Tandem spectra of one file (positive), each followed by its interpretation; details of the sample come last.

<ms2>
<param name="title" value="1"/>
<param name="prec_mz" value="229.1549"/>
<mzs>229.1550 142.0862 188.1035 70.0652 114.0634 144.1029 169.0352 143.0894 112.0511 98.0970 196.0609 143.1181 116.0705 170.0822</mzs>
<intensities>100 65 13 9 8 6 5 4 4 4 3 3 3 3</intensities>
<ion>"precursor" "C7H12NO2+" "" "C4H8N+" "" "C7H14NO2+" "" "" "" "C6H12N+" "" "C7H15N2O+" "C5H10NO2+" "C8H12NO3+"</ion>
</ms2>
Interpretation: [M]+ of C11H21N2O3; best candidate, uncertain: Tmap, CC(C(=O)N1CCCC1C(=O)[O-])[N+](C)(C)C. Confidence 0.61. RT 18 s.
Candidates, with the chance of each: Tmap, CC(C(=O)N1CCCC1C(=O)[O-])[N+](C)(C)C as [M]+, p=61%; C[N+](C)(C)CCC(=O)N1CCCC1C(=O)O as [M]+ (in silico), p=3%; something else, p=36%

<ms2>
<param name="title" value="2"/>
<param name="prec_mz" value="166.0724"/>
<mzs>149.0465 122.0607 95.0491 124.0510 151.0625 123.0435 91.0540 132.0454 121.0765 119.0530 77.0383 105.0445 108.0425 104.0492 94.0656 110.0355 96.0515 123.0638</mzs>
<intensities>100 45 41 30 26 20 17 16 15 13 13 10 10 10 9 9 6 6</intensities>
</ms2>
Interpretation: Likely formula C6H7N5O ([M+H]+, ion C6H8N5O+). RT 21 s.

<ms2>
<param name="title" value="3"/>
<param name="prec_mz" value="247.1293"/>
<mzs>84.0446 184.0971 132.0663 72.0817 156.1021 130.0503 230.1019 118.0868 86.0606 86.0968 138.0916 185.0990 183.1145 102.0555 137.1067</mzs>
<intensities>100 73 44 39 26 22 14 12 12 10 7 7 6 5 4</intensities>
<ion>"C4H6NO+" "C9H14NO3+" "C5H10NO3+" "C4H10N+" "C8H14NO2+" "C5H8NO3+" "C10H16NO5+" "C5H12NO2+" "C4H8NO+" "C5H12N+" "C8H12NO+" "" "" "C4H8NO2+" "C8H13N2+"</ion>
</ms2>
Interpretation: [M+H]+ of C10H18N2O5; best candidate, uncertain: gamma-glutamylvaline, CC(C)C(NC(=O)CCC(N)C(=O)O)C(=O)O. Confidence 0.54. RT 29 s.
Candidates for C10H18N2O5 [M+H]+, with the chance of each: gamma-glutamylvaline, CC(C)C(NC(=O)CCC(N)C(=O)O)C(=O)O, p=54%; 2-amino-5-[[(1S)-1-carboxybutyl]amino]-5-oxopentanoic acid, CCCC(NC(=O)CCC(N)C(=O)O)C(=O)O, p=4%; H-glu-val-oh, CC(C)C(NC(=O)C(N)CCC(=O)O)C(=O)O, p=3%; something else, p=39%

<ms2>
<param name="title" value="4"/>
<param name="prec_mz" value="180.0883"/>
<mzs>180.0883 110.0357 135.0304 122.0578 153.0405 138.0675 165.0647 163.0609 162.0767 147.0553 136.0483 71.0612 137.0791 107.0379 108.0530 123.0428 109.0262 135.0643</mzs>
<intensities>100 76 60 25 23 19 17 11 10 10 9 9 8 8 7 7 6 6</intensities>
<ion>"precursor" "C4H4N3O+" "C5H3N4O+" "" "" "C6H8N3O+" "C6H7N5O+•" "C7H7N4O+" "" "" "" "C3H7N2+" "" "" "" "" "" ""</ion>
</ms2>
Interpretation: Best ion formula, uncertain: C7H10N5O+. The call may need more than this one scan. Confidence 0.69. RT 48 s.
Candidates for C7H9N5O [M+H]+, with the chance of each: CN(C)c1nc2nc[nH]c2c(=O)[nH]1, p=20%; something else, p=80%

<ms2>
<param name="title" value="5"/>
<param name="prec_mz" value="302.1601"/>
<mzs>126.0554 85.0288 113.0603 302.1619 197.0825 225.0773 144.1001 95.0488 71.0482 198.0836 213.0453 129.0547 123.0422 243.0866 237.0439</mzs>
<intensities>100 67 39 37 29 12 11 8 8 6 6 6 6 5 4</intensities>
<ion>"C6H8NO2+" "C4H5O2+" "C6H9O2+" "precursor" "" "" "" "C6H7O+" "" "" "" "C6H9O3+" "" "C11H15O6+" ""</ion>
</ms2>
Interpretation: Tentatively the lipid CAR 7:2;O2 (C14H23NO6, [M+H]+). Confidence 0.61. RT 50 s.

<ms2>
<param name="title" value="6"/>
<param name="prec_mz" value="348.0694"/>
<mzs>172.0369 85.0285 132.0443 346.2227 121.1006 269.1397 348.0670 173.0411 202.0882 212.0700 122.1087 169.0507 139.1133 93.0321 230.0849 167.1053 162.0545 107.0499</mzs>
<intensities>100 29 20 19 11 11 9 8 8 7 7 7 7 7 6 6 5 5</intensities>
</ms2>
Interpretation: Mass differences fit C6H8O6 to 172.0369. By mass alone: 85.0285 C4H5O2+. RT 59 s.

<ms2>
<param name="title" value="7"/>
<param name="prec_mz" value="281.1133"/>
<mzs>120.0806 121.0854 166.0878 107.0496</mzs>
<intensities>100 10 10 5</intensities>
<ion>"C8H10N+" "" "" "C7H7O+"</ion>
</ms2>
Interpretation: [M+H]+ of C13H16N2O5; best candidate, uncertain: beta-aspartyl-phenylalanine, NC(CC(=O)NC(Cc1ccccc1)C(=O)O)C(=O)O. Confidence 0.54. RT 73 s.
Candidates for C13H16N2O5 [M+H]+, with the chance of each: beta-aspartyl-phenylalanine, NC(CC(=O)NC(Cc1ccccc1)C(=O)O)C(=O)O, p=54%; Asp-Phe, NC(CC(=O)O)C(=O)NC(Cc1ccccc1)C(=O)O, p=6%; something else, p=40%

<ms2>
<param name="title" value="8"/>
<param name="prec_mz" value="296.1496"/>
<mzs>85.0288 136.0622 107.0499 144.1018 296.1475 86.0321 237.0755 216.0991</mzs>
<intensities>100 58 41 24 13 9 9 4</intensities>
<ion>"C4H5O2+" "" "C7H7O+" "C7H14NO2+" "precursor" "" "C12H13O5+" ""</ion>
</ms2>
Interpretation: The ion is C15H22NO5+. A better scan would help confirm this. Confidence 0.94. RT 83 s.
Candidates for C15H21NO5 [M+H]+, with the chance of each: 4-hydroxyphenylacetoylcarnitine, C[N+](C)(C)CC(CC(=O)[O-])OC(=O)Cc1ccc(O)cc1, p=23%; something else, p=77%

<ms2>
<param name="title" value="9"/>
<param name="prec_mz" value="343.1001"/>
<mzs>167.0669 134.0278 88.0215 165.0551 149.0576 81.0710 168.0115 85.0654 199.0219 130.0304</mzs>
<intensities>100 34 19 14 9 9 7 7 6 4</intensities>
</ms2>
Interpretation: Mass differences fit C6H8O6 to 167.0669. By mass alone: 85.0654 C5H9O+. RT 89 s.

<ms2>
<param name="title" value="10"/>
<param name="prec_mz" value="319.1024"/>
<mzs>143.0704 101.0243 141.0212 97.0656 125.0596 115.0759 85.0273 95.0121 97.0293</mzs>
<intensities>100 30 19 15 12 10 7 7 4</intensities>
<ion>"C7H11O3+" "C4H5O3+" "" "C6H9O+" "C7H9O2+" "C6H11O2+" "" "C5H3O2+" "C5H5O2+"</ion>
</ms2>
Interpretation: Likely formula C13H18O9 ([M+H]+, ion C13H19O9+). Confidence 0.89. RT 113 s.
Candidates for C13H18O9 [M+H]+, with the chance of each: CCC1OC(C)=C(OC2OC(C(=O)O)C(O)C(O)C2O)C1=O (in silico), p=11%; CC1=C(OC2OC(C(=O)O)C(O)C(O)C2O)C(=O)CC(C)O1 (in silico), p=4%; something else, p=85%

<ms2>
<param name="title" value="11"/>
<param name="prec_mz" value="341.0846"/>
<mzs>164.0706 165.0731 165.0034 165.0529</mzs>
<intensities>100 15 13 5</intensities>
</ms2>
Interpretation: The ion is C13H18NaO9+. Another ion of the same compound would help confirm this. Some main peaks are unassigned, so the spectrum may be mixed. RT 114 s.

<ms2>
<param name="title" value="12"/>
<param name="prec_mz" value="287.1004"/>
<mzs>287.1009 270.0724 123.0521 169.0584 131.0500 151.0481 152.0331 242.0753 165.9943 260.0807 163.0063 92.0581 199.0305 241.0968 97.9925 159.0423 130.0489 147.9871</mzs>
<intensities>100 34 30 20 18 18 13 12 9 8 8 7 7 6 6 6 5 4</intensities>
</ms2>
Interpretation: The ion is C13H16N2NaO4+. A better scan would help confirm this. RT 119 s.

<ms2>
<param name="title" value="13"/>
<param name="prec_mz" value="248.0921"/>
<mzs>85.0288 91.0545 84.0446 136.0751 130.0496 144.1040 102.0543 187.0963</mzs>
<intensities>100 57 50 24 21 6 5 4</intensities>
<ion>"C4H5O2+" "C7H7+" "C4H6NO+" "C8H10NO+" "C5H8NO3+" "" "C4H8NO2+" ""</ion>
</ms2>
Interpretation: Likely formula C13H13NO4 ([M+H]+, ion C13H14NO4+). Confidence 0.74. RT 124 s.

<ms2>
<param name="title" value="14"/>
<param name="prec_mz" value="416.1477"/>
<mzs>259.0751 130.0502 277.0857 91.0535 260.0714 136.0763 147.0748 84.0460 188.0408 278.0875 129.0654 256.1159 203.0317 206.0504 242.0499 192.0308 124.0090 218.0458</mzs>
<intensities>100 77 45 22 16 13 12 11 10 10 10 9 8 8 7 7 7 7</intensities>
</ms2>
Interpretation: By mass alone: 136.0763 C8H10NO+, 130.0502 C5H8NO3+. RT 126 s.

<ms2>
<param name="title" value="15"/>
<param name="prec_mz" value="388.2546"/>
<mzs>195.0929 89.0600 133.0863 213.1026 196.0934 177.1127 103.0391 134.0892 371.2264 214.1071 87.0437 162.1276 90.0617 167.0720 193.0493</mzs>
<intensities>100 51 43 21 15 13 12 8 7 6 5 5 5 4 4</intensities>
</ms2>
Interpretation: Best ion formula, uncertain: C16H38NO9+. RT 173 s.

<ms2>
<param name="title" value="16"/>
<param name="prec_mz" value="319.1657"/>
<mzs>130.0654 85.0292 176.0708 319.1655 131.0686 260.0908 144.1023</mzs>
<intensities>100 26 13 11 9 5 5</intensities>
<ion>"C9H8N+" "C4H5O2+" "C10H10NO2+" "precursor" "" "" "C7H14NO2+"</ion>
</ms2>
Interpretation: [M+H]+ of C17H22N2O4; best candidate, uncertain: C[N+](C)(C)CC(CC(=O)[O-])OC(=O)Cc1c[nH]c2ccccc12. Confidence 0.64. RT 177 s.
Candidates for C17H22N2O4 [M+H]+, with the chance of each: C[N+](C)(C)CC(CC(=O)[O-])OC(=O)Cc1c[nH]c2ccccc12, p=64%; something else, p=36%

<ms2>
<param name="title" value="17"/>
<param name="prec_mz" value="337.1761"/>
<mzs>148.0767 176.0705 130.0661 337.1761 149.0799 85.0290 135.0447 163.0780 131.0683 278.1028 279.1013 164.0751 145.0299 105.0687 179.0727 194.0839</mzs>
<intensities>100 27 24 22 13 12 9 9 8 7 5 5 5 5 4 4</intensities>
<ion>"C9H10NO+" "C10H10NO2+" "C9H8N+" "precursor" "" "C4H5O2+" "C8H7O2+" "" "" "C14H16NO5+" "" "" "" "" "" ""</ion>
</ms2>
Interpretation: Best ion formula, uncertain: C17H25N2O5+. Confidence 0.66. RT 179 s.
Candidates for C17H24N2O5 [M+H]+, with the chance of each: C[N+](C)(C)CC(CC(=O)[O-])OC(=O)CCC(=O)Nc1ccccc1 (in silico), p=14%; something else, p=86%

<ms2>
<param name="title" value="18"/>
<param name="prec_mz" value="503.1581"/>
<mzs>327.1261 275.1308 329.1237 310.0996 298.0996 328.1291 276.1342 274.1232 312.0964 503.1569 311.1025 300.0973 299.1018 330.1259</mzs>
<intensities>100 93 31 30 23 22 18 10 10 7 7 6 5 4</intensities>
<ion>"C19H20ClN2O+" "C16H20ClN2+" "" "C19H17ClNO+" "C18H17ClNO+" "" "" "C19H16NO+" "" "precursor" "" "" "" ""</ion>
</ms2>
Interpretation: [M+H]+ of C25H27ClN2O7; a weak lead is O=C(O)C1OC(Oc2cnc3c(c2)CCc2cc(Cl)ccc2C3=C2CCNCC2)C(O)C(O)C1O or something close to it. Confidence 0.54. RT 189 s.
Candidates for C25H27ClN2O7 [M+H]+, with the chance of each: O=C(O)C1OC(Oc2cnc3c(c2)CCc2cc(Cl)ccc2C3=C2CCNCC2)C(O)C(O)C1O, p=54%; something else, p=46%

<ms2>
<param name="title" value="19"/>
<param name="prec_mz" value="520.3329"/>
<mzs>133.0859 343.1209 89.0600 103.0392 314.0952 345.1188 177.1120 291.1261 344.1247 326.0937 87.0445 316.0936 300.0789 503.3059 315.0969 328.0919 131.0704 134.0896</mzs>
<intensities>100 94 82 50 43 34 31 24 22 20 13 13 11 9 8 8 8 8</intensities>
<ion>"C6H13O3+ (*CCOCCOCCO)" "" "C4H9O2+ (*CCOCCO)" "C4H7O3+" "" "" "C8H17O4+ (*CCOCCOCCOCCO)" "" "" "" "C4H7O2+" "" "" "C22H47O12+" "" "" "C6H11O3+" ""</ion>
</ms2>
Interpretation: [M+NH4]+ of C22H46O12, probably undecaethylene glycol, OCCOCCOCCOCCOCCOCCOCCOCCOCCOCCOCCO. Confidence 0.85. RT 195 s.
Candidates for C22H46O12 [M+NH4]+, with the chance of each: undecaethylene glycol, OCCOCCOCCOCCOCCOCCOCCOCCOCCOCCOCCO, p=85%; CCOC(O)COCCOCCOCCOCCOCCOCCOCCOCCOCCO, p=6%; something else, p=9%

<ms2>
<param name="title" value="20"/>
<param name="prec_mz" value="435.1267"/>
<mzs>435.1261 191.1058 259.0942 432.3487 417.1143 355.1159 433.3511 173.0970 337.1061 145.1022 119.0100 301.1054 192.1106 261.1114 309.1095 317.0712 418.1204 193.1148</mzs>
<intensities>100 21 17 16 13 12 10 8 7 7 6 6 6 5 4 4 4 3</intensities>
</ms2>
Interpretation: Best ion formula, uncertain: C19H24NaO10+. RT 215 s.

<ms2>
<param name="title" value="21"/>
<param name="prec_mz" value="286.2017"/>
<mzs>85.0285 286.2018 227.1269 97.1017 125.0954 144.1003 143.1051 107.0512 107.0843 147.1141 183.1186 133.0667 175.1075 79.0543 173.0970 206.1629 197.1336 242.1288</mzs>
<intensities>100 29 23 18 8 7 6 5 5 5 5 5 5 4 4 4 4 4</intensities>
<ion>"C4H5O2+" "precursor" "" "C7H13+" "C8H13O+" "" "" "" "" "" "" "" "" "C6H7+" "C12H13O+" "" "C15H17+" ""</ion>
</ms2>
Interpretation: The ion is C15H28NO4+. A better scan would help confirm this. Confidence 0.97. RT 216 s.

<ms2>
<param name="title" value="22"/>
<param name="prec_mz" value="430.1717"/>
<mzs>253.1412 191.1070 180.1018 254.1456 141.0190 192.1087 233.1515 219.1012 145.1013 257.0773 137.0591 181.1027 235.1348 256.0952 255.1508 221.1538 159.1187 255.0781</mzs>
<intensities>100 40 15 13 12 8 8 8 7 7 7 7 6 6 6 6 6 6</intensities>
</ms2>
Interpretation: Best ion formula, uncertain: C19H28NO10+. A better scan would help confirm this. RT 220 s.

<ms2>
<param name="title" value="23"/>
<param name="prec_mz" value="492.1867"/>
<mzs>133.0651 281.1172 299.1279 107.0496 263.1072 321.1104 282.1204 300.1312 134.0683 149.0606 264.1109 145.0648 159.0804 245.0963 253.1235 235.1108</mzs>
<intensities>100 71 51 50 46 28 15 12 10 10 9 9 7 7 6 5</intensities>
<ion>"C9H9O+" "C18H17O3+" "C18H19O4+" "C7H7O+" "C18H15O2+" "" "" "" "" "C9H9O2+" "" "C10H9O+" "C11H11O+" "C18H13O+" "C17H17O2+" ""</ion>
</ms2>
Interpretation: [M+NH4]+ of C24H26O10; a weak lead is Enterolactone 3''-glucuronide, O=C1OCC(Cc2cccc(OC3OC(C(=O)O)C(O)C(O)C3O)c2)C1Cc1cccc(O)c1 or something close to it. Confidence 0.51. RT 228 s.
Candidates for C24H26O10 [M+NH4]+, with the chance of each: Enterolactone 3''-glucuronide, O=C1OCC(Cc2cccc(OC3OC(C(=O)O)C(O)C(O)C3O)c2)C1Cc1cccc(O)c1, p=26%; Enterolactone 3'-glucuronide, O=C1OCC(Cc2cccc(O)c2)C1Cc1cccc(OC2OC(C(=O)O)C(O)C(O)C2O)c1, p=24%; something else, p=50%

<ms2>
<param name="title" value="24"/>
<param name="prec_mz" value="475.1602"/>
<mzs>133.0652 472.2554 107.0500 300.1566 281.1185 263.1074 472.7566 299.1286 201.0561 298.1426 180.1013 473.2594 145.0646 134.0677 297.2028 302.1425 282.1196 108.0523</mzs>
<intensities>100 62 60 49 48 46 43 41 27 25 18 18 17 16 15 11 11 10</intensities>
<ion>"C9H9O+" "" "C7H7O+" "" "C18H17O3+" "C18H15O2+" "" "C18H19O4+" "" "C15H22O6+•" "" "" "C10H9O+" "" "" "" "" ""</ion>
</ms2>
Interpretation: Likely formula C24H26O10 ([M+H]+, ion C24H27O10+). Confidence 0.88. RT 229 s.
Candidates for C24H26O10 [M+H]+, with the chance of each: Enterolactone 3''-glucuronide, O=C1OCC(Cc2cccc(OC3OC(C(=O)O)C(O)C(O)C3O)c2)C1Cc1cccc(O)c1, p=23%; Enterolactone 3'-glucuronide, O=C1OCC(Cc2cccc(O)c2)C1Cc1cccc(OC2OC(C(=O)O)C(O)C(O)C2O)c1, p=21%; something else, p=56%

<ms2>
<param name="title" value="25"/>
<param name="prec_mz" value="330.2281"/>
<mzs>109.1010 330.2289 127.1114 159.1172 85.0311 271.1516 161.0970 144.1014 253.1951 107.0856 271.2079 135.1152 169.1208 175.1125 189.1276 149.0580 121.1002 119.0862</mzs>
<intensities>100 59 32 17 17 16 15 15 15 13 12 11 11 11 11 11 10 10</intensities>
<ion>"C8H13+" "precursor" "C8H15O+" "C12H15+" "" "" "C11H13O+" "C7H14NO2+" "" "C8H11+" "" "" "" "C12H15O+" "" "" "" "C9H11+"</ion>
</ms2>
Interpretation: Likely formula C17H31NO5 ([M+H]+, ion C17H32NO5+). A better scan would help confirm this. Confidence 0.80. RT 231 s.

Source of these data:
Organism or sample type: Homo sapiens
MS platform: maXis
Method: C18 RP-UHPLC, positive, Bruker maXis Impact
Treatment: after probiotic supplement
Material: urine
Clinical group: pregnant
Title: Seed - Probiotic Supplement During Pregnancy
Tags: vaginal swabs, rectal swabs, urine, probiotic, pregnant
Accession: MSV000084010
